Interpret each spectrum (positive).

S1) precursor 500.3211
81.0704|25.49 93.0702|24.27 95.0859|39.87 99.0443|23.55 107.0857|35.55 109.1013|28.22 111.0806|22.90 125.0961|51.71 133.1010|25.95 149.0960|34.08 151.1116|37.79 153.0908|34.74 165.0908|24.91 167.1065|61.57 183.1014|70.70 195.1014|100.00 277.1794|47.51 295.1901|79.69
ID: Ion formula C26H46NO8+; adduct and structure open. A better scan would help confirm this. Confidence 0.96. Retention 291 s.

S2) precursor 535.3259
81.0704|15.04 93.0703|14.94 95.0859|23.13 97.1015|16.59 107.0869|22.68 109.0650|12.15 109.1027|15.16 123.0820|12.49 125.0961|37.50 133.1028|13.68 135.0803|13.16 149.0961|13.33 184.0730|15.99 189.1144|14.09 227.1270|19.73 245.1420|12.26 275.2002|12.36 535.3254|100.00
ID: Small ions: 109.0650 C7H9O+, 97.1015 C7H13+, 95.0859 C7H11+, 93.0703 C7H9+, 81.0704 C6H9+. No formula scored well. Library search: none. Retention 291 s.

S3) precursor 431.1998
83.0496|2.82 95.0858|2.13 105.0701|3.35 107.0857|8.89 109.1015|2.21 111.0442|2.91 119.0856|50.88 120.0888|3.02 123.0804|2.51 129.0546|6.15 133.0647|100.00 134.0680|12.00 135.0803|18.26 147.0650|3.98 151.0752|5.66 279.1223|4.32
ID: Small ions: 129.0546 C6H9O3+, 119.0856 C9H11+, 107.0857 C8H11+. Candidate ion formulas, none certain: C23H31N2O4S+ (score 0.34, explains 94%). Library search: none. Retention 291 s.

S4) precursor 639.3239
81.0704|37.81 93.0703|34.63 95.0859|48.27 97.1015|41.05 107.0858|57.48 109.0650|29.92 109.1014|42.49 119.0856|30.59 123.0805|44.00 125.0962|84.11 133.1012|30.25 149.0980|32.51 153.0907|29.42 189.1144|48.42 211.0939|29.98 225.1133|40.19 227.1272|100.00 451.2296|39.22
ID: Small ions: 109.1014 C8H13+, 107.0858 C8H11+, 97.1015 C7H13+, 95.0859 C7H11+, 81.0704 C6H9+. No formula scored well. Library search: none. Retention 291 s.

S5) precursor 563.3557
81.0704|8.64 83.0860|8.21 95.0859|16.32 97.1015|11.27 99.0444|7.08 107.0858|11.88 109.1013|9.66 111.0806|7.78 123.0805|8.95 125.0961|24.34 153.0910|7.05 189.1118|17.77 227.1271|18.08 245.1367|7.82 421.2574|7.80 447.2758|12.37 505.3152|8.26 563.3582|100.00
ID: Small ions: 109.1013 C8H13+, 107.0858 C8H11+, 97.1015 C7H13+, 95.0859 C7H11+, 83.0860 C6H11+. No formula scored well. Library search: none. Retention 291 s.

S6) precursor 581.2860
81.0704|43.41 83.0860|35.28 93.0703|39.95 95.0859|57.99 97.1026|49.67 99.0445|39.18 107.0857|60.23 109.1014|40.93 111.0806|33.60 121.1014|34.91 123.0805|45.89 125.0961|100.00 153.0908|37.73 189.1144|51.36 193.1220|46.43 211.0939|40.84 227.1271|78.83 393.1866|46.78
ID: Small ions: 109.1014 C8H13+, 107.0857 C8H11+, 95.0859 C7H11+, 93.0703 C7H9+, 81.0704 C6H9+. No formula scored well. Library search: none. Retention 292 s.

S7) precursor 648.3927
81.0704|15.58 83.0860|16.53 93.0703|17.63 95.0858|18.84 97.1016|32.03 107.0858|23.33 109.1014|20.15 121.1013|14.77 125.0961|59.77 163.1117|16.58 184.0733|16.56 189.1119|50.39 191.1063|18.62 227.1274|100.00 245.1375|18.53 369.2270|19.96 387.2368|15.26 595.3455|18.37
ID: Assigned ions: 369.2270 C20H33O6+, 227.1274 C12H19O4+, 189.1119 C9H17O4+, 109.1014 C8H13+, 107.0858 C8H11+, 97.1016 C7H13+. Ion formula probably C32H58NO12+. Retention 292 s.

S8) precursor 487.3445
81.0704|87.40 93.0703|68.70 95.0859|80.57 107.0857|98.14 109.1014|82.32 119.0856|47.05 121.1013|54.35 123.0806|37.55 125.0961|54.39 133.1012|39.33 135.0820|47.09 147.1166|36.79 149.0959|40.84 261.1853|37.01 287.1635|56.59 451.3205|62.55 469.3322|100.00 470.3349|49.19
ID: Small ions: 109.1014 C8H13+, 107.0857 C8H11+, 95.0859 C7H11+, 93.0703 C7H9+, 81.0704 C6H9+. No formula scored well. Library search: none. Retention 293 s.

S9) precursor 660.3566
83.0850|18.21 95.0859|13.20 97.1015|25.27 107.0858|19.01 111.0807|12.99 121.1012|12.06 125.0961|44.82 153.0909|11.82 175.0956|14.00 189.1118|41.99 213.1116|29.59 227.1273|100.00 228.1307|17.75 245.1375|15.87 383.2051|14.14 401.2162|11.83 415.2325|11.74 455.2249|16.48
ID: Ion formula probably C30H55NNaO13+. This ion alone may not settle the call. Confidence 0.67. Retention 293 s.

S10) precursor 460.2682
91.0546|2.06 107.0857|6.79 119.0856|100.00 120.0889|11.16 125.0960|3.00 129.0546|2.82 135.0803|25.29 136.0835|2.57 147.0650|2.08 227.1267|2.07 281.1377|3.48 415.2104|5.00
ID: Ion formula probably C26H38NO6+. A better scan would help confirm this. Confidence 0.86. Retention 294 s.

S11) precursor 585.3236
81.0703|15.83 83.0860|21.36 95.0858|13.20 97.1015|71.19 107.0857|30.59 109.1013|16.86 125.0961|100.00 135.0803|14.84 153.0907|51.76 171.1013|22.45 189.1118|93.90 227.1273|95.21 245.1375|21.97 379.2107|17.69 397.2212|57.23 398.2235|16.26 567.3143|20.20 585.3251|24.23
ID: Precursor loses H2O to 567.3143. Ion formula probably C30H49O11+. Retention 294 s.

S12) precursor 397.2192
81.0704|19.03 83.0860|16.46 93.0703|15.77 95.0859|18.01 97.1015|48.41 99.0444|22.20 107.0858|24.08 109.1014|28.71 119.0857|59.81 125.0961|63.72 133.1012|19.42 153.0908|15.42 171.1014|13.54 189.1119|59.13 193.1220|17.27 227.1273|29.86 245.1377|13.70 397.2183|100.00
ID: Small ions: 119.0857 C9H11+, 109.1014 C8H13+, 107.0858 C8H11+, 99.0444 C5H7O2+, 97.1015 C7H13+. Candidate ion formulas, none certain: C19H34NaO7+ (score 0.19, explains 97%). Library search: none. Retention 294 s.

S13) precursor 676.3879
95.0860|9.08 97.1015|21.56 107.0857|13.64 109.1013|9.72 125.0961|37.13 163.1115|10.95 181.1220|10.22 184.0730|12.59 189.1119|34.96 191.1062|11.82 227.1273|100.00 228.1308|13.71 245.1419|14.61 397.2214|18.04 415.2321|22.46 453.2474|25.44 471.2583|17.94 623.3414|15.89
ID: Small ions: 163.1115 C11H15O+, 109.1013 C8H13+, 107.0857 C8H11+, 97.1015 C7H13+, 95.0860 C7H11+. No formula scored well. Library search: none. Retention 295 s.

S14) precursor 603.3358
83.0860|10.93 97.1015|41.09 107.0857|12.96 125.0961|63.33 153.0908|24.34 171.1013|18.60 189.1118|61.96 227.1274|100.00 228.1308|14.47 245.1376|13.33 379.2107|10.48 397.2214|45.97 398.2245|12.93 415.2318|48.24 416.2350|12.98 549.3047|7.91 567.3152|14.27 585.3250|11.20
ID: Precursor loses H2O to 585.3250, 2 H2O to 567.3152. Main product ions: 227.1274 C12H19O4+, 189.1118 C9H17O4+. Ion formula probably C30H51O12+. Retention 295 s.

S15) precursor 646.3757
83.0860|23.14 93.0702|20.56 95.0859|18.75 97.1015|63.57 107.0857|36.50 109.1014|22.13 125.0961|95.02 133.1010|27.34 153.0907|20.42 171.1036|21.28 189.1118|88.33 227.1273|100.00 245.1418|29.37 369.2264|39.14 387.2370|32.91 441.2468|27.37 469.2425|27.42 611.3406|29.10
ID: Precursor loses H2O + NH3 to 611.3406. Small ions: 109.1014 C8H13+, 107.0857 C8H11+, 97.1015 C7H13+, 93.0702 C7H9+, 83.0860 C6H11+. Candidate ion formulas, none certain: C36H56NO7S+ (score 0.09, explains 96%). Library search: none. Retention 295 s.

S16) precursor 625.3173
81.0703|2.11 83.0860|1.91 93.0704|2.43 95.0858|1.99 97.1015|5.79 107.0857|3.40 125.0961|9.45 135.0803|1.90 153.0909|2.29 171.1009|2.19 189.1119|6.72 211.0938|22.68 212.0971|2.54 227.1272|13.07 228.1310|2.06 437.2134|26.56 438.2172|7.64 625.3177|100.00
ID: Ion formula probably C30H50NaO12+. Retention 295 s.

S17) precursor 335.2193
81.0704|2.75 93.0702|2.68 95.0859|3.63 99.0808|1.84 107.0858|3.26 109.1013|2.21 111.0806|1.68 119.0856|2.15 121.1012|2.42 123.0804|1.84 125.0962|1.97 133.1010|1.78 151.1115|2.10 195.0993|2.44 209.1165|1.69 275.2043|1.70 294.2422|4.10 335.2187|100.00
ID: Fragment formulas: 195.0993 C9H16NaO3+, 109.1013 C8H13+, 107.0858 C8H11+, 95.0859 C7H11+, 93.0702 C7H9+, 81.0704 C6H9+. Ion formula C18H32NaO4+; adduct and structure open. Confidence 0.93. Retention 296 s.

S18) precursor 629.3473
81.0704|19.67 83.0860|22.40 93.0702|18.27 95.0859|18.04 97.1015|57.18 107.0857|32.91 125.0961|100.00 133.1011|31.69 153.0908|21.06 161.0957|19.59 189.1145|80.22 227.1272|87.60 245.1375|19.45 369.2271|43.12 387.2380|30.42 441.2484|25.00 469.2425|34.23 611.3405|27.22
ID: Small ions: 107.0857 C8H11+, 97.1015 C7H13+, 93.0702 C7H9+, 83.0860 C6H11+, 81.0704 C6H9+. No formula scored well. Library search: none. Retention 296 s.

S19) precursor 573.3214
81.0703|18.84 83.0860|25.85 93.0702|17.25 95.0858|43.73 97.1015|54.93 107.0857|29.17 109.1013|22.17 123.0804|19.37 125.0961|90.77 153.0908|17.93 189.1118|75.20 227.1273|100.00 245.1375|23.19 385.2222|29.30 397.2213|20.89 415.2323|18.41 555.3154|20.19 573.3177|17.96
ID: Small ions: 109.1013 C8H13+, 107.0857 C8H11+, 97.1015 C7H13+, 95.0858 C7H11+, 83.0860 C6H11+. Candidate ion formulas, none certain: C24H49N2O13+ (score 0.11, explains 91%). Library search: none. Retention 296 s.

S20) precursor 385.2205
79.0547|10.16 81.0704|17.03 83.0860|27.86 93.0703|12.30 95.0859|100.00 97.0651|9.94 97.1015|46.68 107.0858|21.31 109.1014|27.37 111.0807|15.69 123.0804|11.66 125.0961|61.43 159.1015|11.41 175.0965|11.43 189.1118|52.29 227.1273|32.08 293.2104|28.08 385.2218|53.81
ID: Ion formula probably C20H33O7+. A better scan would help confirm this. Confidence 0.69. Retention 296 s.

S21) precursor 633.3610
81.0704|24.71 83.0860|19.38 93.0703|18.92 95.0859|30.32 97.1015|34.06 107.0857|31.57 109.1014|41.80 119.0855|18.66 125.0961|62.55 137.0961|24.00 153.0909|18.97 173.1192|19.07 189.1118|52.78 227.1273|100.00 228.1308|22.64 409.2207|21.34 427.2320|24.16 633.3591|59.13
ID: Small ions: 109.1014 C8H13+, 107.0857 C8H11+, 97.1015 C7H13+, 95.0859 C7H11+, 81.0704 C6H9+. Candidate ion formulas, none certain: C35H53O10+ (score 0.18, explains 91%). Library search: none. Retention 296 s.

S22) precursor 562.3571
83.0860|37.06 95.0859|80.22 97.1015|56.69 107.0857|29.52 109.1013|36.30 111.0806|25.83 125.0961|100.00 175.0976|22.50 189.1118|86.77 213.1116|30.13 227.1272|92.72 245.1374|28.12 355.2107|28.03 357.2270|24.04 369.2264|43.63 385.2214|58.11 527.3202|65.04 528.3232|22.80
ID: Precursor loses H2O + NH3 to 527.3202. Ion formula probably C28H52NO10+. Retention 297 s.

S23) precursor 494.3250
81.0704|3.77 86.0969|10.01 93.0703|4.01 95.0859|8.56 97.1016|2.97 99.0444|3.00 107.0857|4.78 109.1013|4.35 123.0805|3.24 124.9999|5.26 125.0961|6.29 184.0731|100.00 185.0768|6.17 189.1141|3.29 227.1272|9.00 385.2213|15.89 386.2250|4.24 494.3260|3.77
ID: Fragments: 227.1272 C12H19O4+, 184.0731 C5H15NO4P+, 95.0859 C7H11+, 86.0969 C5H12N+. Ion formula probably C24H49NO7P+. Class: Glycerophospholipids. Confidence 0.60. Retention 297 s.

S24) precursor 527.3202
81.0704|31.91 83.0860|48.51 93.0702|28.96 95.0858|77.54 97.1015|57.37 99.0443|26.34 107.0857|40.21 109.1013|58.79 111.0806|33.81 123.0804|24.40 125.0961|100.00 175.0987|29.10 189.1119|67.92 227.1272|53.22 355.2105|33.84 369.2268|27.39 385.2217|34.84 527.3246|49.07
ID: Ion formula probably C28H47O9+. This ion alone may not settle the call. Confidence 0.51. Retention 298 s.

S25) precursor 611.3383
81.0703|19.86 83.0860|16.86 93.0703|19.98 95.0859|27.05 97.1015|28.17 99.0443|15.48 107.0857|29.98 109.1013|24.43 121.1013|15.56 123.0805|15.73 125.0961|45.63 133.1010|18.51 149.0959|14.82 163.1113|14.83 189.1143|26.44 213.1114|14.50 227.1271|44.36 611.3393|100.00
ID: Small ions: 109.1013 C8H13+, 107.0857 C8H11+, 97.1015 C7H13+, 95.0859 C7H11+, 93.0703 C7H9+. Candidate ion formulas, none certain: C27H51N2O13+ (score 0.23, explains 96%). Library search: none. Retention 298 s.

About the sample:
Listed for the study as a whole: Homo sapiens, environmental samples
MS platform: Orbitrap (Q-Exactive)
Study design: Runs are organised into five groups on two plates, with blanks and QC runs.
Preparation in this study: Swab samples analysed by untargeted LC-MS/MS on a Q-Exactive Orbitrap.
Material: swab
